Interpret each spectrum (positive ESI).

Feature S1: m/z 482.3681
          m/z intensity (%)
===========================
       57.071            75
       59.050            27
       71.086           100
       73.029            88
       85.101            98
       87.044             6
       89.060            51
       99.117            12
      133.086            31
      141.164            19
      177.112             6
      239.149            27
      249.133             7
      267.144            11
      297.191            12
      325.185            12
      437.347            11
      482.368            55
Ion C24H52NO8+, likely [M+NH4]+ of C24H48O8; structure open. tR 14.4 min. Energy setting: 30.
Peak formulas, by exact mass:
- m/z 57.071 C4H9+
- m/z 59.050 C3H7O+
- m/z 71.086 C5H11+
- m/z 73.029 C3H5O2+
- m/z 85.101 C6H13+
- m/z 87.044 C4H7O2+
- m/z 89.060 C4H9O2+
- m/z 99.117 C7H15+
- m/z 133.086 C6H13O3+
- m/z 141.164 C10H21+
- m/z 177.112 C8H17O4+
- m/z 239.149 C10H23O6+
- m/z 249.133 C11H21O6+
- m/z 267.144 C11H23O7+
- m/z 297.191 C13H29O7+
- m/z 325.185 C14H29O8+
- m/z 437.347 C23H49O7+
- m/z 482.368 C24H52NO8+ precursor

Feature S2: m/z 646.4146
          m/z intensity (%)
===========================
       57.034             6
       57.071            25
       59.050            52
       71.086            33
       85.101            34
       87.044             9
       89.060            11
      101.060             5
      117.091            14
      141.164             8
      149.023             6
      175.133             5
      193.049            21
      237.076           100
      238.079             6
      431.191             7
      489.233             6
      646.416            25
By mass alone: 141.164 C10H21+, 117.091 C6H13O2+, 89.060 C4H9O2+, 87.044 C4H7O2+, 85.101 C6H13+, 71.086 C5H11+, 59.050 C3H7O+, 57.071 C4H9+, 57.034 C3H5O+. tR 14.4 min. Energy setting: 30.

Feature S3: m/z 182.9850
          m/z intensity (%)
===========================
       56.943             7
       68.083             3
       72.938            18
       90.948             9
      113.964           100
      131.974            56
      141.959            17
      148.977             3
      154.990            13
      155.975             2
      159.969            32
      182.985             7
Reads as inorganic or metal-containing ion. tR 14.4 min. Energy setting: 30.

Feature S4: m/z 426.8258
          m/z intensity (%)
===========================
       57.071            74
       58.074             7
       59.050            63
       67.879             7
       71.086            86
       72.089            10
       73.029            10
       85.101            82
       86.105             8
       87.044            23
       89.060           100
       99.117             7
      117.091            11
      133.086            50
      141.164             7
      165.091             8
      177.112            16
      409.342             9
By mass alone: 165.091 C10H13O2+, 141.164 C10H21+, 133.086 C6H13O3+, 117.091 C6H13O2+, 99.117 C7H15+, 89.060 C4H9O2+, 87.044 C4H7O2+, 85.101 C6H13+, 73.029 C3H5O2+, 71.086 C5H11+, 59.050 C3H7O+, 57.071 C4H9+. The spectrum may be mixed. tR 14.4 min. Energy setting: 30.

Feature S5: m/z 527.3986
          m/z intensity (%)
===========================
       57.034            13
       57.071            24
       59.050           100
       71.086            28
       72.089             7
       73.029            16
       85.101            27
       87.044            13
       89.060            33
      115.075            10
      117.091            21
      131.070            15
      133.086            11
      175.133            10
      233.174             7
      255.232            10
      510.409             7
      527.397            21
By mass alone: 133.086 C6H13O3+, 131.070 C6H11O3+, 117.091 C6H13O2+, 115.075 C6H11O2+, 89.060 C4H9O2+, 87.044 C4H7O2+, 85.101 C6H13+, 73.029 C3H5O2+, 71.086 C5H11+, 59.050 C3H7O+, 57.071 C4H9+. The spectrum may be mixed. tR 14.4 min. Energy setting: 30.

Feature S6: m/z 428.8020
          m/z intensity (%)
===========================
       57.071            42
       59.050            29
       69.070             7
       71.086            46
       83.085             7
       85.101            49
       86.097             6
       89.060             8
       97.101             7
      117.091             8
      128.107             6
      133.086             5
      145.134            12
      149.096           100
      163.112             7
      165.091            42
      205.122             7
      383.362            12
By mass alone: 163.112 C11H15O+, 149.096 C10H13O+, 145.134 C7H17N2O+, 128.107 C7H14NO+, 117.091 C6H13O2+, 97.101 C7H13+, 89.060 C4H9O2+, 86.097 C5H12N+, 85.101 C6H13+, 83.085 C6H11+, 71.086 C5H11+, 69.070 C5H9+, 59.050 C3H7O+, 57.071 C4H9+. The spectrum may be mixed. tR 14.4 min. Energy setting: 30.

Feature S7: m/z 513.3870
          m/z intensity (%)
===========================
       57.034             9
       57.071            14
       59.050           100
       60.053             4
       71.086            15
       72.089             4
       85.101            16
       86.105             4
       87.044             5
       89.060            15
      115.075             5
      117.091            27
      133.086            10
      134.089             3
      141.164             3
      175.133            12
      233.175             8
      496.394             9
By mass alone: 133.086 C6H13O3+, 117.091 C6H13O2+, 115.075 C6H11O2+, 89.060 C4H9O2+, 87.044 C4H7O2+, 85.101 C6H13+, 71.086 C5H11+, 59.050 C3H7O+, 57.071 C4H9+, 57.034 C3H5O+. The spectrum may be mixed. tR 14.4 min. Energy setting: 30.

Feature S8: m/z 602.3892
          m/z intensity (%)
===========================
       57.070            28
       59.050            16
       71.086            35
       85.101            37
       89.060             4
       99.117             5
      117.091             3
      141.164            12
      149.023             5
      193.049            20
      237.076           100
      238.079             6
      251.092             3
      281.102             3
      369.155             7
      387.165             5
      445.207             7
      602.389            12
Tentative composition C31H56NO10+. tR 14.4 min. Energy setting: 30.
Peak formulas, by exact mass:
- m/z 57.070 C4H9+
- m/z 59.050 C3H7O+
- m/z 71.086 C5H11+
- m/z 85.101 C6H13+
- m/z 89.060 C4H9O2+
- m/z 99.117 C7H15+
- m/z 141.164 C10H21+
- m/z 149.023 C8H5O3+
- m/z 193.049 C10H9O4+
- m/z 237.076 C12H13O5+
- m/z 387.165 C18H27O9+
- m/z 445.207 C21H33O10+
- m/z 602.389 C31H56NO10+ precursor

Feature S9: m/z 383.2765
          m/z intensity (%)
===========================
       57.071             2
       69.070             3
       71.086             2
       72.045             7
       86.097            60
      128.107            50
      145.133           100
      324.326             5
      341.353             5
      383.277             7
By mass alone: 145.133 C7H17N2O+, 128.107 C7H14NO+, 86.097 C5H12N+, 72.045 C3H6NO+. Ranked ion formulas (unconfirmed): C18H35N6O3+, score 0.46; C17H39N2O7+, score 0.09. The spectrum may be mixed. tR 14.4 min. Energy setting: 30.

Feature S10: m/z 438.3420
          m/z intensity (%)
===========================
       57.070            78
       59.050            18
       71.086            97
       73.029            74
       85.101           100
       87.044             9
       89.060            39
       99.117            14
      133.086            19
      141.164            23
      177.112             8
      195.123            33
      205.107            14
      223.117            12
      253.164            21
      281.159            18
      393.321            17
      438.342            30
Ion C22H48NO7+, likely [M+NH4]+ of C22H44O7; structure open. tR 14.5 min. Energy setting: 30.
Peak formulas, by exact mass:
- m/z 57.070 C4H9+
- m/z 59.050 C3H7O+
- m/z 71.086 C5H11+
- m/z 73.029 C3H5O2+
- m/z 85.101 C6H13+
- m/z 87.044 C4H7O2+
- m/z 89.060 C4H9O2+
- m/z 99.117 C7H15+
- m/z 133.086 C6H13O3+
- m/z 141.164 C10H21+
- m/z 177.112 C8H17O4+
- m/z 195.123 C8H19O5+
- m/z 205.107 C9H17O5+
- m/z 223.117 C9H19O6+
- m/z 253.164 C11H25O6+
- m/z 281.159 C12H25O7+
- m/z 393.321 C21H45O6+
- m/z 438.342 C22H48NO7+ precursor

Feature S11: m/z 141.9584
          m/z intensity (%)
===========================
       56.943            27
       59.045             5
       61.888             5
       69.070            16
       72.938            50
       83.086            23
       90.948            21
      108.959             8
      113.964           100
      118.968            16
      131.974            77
Reads as inorganic or metal-containing ion. The spectrum may be mixed. tR 14.5 min. Energy setting: 30.

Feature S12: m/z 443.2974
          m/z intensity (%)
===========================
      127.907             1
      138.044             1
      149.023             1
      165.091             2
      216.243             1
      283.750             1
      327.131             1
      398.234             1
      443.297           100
Tentative composition C22H44NaO7+. Another ion of the same compound would help confirm this. tR 14.5 min. Energy setting: 30.

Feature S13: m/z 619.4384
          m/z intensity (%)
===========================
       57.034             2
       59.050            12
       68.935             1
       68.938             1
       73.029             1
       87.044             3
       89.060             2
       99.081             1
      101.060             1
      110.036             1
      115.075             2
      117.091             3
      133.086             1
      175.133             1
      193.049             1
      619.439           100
Ion C31H64NaO10+, likely [M+Na]+ of C31H64O10; structure open. Another ion of the same compound would help confirm this. tR 14.5 min. Energy setting: 30.
Peak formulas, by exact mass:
- m/z 57.034 C3H5O+
- m/z 59.050 C3H7O+
- m/z 73.029 C3H5O2+
- m/z 87.044 C4H7O2+
- m/z 89.060 C4H9O2+
- m/z 99.081 C6H11O+
- m/z 101.060 C5H9O2+
- m/z 115.075 C6H11O2+
- m/z 117.091 C6H13O2+
- m/z 133.086 C6H13O3+
- m/z 175.133 C9H19O3+
- m/z 193.049 C10H9O4+
- m/z 619.439 C31H64NaO10+ precursor

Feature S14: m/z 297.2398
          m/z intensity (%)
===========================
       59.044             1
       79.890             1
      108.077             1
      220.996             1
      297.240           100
The ion is C16H34NaO3+. Another ion of the same compound would help confirm this. tR 14.5 min. Energy setting: 30.

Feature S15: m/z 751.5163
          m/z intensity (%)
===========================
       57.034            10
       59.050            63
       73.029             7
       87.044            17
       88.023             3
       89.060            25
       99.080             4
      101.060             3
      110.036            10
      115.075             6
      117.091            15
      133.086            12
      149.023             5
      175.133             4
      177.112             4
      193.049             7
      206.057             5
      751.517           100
Tentative composition C37H76NaO13+. Another ion of the same compound would help confirm this. tR 14.5 min. Energy setting: 30.
Peak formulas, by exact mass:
- m/z 57.034 C3H5O+
- m/z 59.050 C3H7O+
- m/z 73.029 C3H5O2+
- m/z 87.044 C4H7O2+
- m/z 89.060 C4H9O2+
- m/z 99.080 C6H11O+
- m/z 101.060 C5H9O2+
- m/z 110.036 C6H6O2+•
- m/z 115.075 C6H11O2+
- m/z 117.091 C6H13O2+
- m/z 133.086 C6H13O3+
- m/z 149.023 C8H5O3+
- m/z 175.133 C9H19O3+
- m/z 177.112 C8H17O4+
- m/z 193.049 C10H9O4+
- m/z 751.517 C37H76NaO13+ precursor

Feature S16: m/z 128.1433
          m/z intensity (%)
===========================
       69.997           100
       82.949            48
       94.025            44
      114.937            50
Tentative composition C8H18N+. Some main peaks are unassigned, so the spectrum may be mixed. tR 14.5 min. Energy setting: 30.

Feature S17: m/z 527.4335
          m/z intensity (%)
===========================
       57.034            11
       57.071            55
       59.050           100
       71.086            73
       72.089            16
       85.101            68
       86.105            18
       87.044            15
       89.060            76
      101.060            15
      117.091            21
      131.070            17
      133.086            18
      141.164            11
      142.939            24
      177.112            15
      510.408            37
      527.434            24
Ion C27H60NO8+, likely [M+NH4]+ of C27H56O8; structure open. What was isolated is the M+1 isotope of that ion. tR 14.5 min. Energy setting: 30.

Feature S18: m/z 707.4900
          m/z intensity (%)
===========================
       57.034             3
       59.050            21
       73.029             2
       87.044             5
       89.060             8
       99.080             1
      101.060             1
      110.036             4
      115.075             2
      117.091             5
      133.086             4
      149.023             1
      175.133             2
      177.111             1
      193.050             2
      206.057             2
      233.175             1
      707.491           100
Tentative composition C35H72NaO12+. Another ion of the same compound would help confirm this. tR 14.5 min. Energy setting: 30.
Peak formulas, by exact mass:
- m/z 57.034 C3H5O+
- m/z 59.050 C3H7O+
- m/z 73.029 C3H5O2+
- m/z 87.044 C4H7O2+
- m/z 89.060 C4H9O2+
- m/z 99.080 C6H11O+
- m/z 101.060 C5H9O2+
- m/z 110.036 C6H6O2+•
- m/z 115.075 C6H11O2+
- m/z 117.091 C6H13O2+
- m/z 133.086 C6H13O3+
- m/z 149.023 C8H5O3+
- m/z 175.133 C9H19O3+
- m/z 177.111 C8H17O4+
- m/z 193.050 C10H9O4+
- m/z 233.175 C12H25O4+
- m/z 707.491 C35H72NaO12+ precursor

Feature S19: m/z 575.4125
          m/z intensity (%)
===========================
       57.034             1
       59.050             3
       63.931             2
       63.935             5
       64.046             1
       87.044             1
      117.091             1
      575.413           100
The ion is C29H60NaO9+. Another ion of the same compound would help confirm this. tR 14.5 min. Energy setting: 30.

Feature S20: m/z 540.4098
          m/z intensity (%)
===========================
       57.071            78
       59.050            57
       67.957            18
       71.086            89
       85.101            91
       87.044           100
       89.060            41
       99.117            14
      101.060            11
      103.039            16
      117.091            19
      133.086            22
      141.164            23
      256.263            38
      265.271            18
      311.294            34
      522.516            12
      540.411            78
Tentative composition C27H58NO9+. tR 14.5 min. Energy setting: 30.
Peak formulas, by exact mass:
- m/z 57.071 C4H9+
- m/z 59.050 C3H7O+
- m/z 71.086 C5H11+
- m/z 85.101 C6H13+
- m/z 87.044 C4H7O2+
- m/z 89.060 C4H9O2+
- m/z 99.117 C7H15+
- m/z 101.060 C5H9O2+
- m/z 103.039 C4H7O3+
- m/z 117.091 C6H13O2+
- m/z 133.086 C6H13O3+
- m/z 141.164 C10H21+
- m/z 256.263 C16H34NO+
- m/z 540.411 C27H58NO9+ precursor

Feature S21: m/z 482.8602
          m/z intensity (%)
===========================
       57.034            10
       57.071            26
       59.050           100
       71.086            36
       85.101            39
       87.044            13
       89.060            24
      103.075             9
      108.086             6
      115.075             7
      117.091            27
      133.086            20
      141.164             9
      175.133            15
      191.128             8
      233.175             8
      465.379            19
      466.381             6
By mass alone: 141.164 C10H21+, 133.086 C6H13O3+, 117.091 C6H13O2+, 115.075 C6H11O2+, 103.075 C5H11O2+, 89.060 C4H9O2+, 87.044 C4H7O2+, 85.101 C6H13+, 71.086 C5H11+, 59.050 C3H7O+, 57.071 C4H9+, 57.034 C3H5O+. The spectrum may be mixed. tR 14.5 min. Energy setting: 30.

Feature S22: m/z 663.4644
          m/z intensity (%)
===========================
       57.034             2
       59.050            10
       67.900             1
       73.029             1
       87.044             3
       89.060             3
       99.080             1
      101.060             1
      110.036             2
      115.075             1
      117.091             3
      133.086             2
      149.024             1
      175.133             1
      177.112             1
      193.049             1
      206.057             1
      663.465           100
Ion C33H68NaO11+, likely [M+Na]+ of C33H68O11; structure open. Another ion of the same compound would help confirm this. tR 14.5 min. Energy setting: 30.
Peak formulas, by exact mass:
- m/z 57.034 C3H5O+
- m/z 59.050 C3H7O+
- m/z 73.029 C3H5O2+
- m/z 87.044 C4H7O2+
- m/z 89.060 C4H9O2+
- m/z 99.080 C6H11O+
- m/z 101.060 C5H9O2+
- m/z 110.036 C6H6O2+•
- m/z 115.075 C6H11O2+
- m/z 117.091 C6H13O2+
- m/z 133.086 C6H13O3+
- m/z 149.024 C8H5O3+
- m/z 175.133 C9H19O3+
- m/z 177.112 C8H17O4+
- m/z 193.049 C10H9O4+
- m/z 663.465 C33H68NaO11+ precursor

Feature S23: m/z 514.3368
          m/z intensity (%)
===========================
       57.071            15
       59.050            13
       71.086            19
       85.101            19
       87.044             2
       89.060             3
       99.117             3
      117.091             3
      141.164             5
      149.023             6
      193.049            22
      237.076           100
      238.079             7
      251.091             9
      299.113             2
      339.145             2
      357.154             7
Tentative composition C27H48NO8+. tR 14.5 min. Energy setting: 30.
Peak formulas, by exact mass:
- m/z 57.071 C4H9+
- m/z 59.050 C3H7O+
- m/z 71.086 C5H11+
- m/z 85.101 C6H13+
- m/z 141.164 C10H21+
- m/z 149.023 C8H5O3+
- m/z 193.049 C10H9O4+
- m/z 237.076 C12H13O5+
- m/z 251.091 C13H15O5+
- m/z 357.154 C17H25O8+

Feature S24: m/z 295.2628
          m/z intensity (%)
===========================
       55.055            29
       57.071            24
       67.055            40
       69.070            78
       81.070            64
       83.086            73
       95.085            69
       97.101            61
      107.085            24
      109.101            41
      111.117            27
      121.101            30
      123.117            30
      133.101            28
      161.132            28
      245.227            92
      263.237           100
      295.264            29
Tentatively the lipid FA 18:1;O methyl ester (C19H36O3, [M+H-H2O]+). tR 14.5 min. Energy setting: 30.
Peak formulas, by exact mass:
- m/z 55.055 C4H7+
- m/z 57.071 C4H9+
- m/z 67.055 C5H7+
- m/z 69.070 C5H9+
- m/z 81.070 C6H9+
- m/z 83.086 C6H11+
- m/z 95.085 C7H11+
- m/z 97.101 C7H13+
- m/z 107.085 C8H11+
- m/z 109.101 C8H13+
- m/z 111.117 C8H15+
- m/z 121.101 C9H13+
- m/z 123.117 C9H15+
- m/z 133.101 C10H13+
- m/z 161.132 C12H17+
- m/z 245.227 C18H29+
- m/z 263.237 C18H31O+
- m/z 295.264 C19H35O2+ precursor

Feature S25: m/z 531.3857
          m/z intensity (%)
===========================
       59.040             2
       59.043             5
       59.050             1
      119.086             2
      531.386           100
The ion is C27H56NaO8+. Another ion of the same compound would help confirm this. tR 14.5 min. Energy setting: 30.

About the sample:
MS platform: Thermo Scientific Q Exactive Plus
Repository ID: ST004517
